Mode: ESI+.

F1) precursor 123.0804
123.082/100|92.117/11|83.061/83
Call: Tentative composition C8H11O+. A better scan would help confirm this. tR 715 s.

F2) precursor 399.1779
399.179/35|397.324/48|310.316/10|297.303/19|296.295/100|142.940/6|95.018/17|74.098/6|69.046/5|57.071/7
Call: Small ions: 74.098 C4H12N+, 69.046 C3H5N2+, 57.071 C4H9+. No formula scored well. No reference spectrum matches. tR 717 s.

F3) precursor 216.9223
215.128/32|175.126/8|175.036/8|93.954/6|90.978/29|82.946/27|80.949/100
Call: Probably not a sample metabolite as such: salt cluster ion, C2O2ClF3Na3+. tR 717 s.

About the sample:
Source given for the study: Law enforcement seizures, Powder
Preparation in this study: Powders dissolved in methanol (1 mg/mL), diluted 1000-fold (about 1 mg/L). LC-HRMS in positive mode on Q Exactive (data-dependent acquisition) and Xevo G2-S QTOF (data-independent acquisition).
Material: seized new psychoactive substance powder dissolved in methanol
Extract: methanol
Data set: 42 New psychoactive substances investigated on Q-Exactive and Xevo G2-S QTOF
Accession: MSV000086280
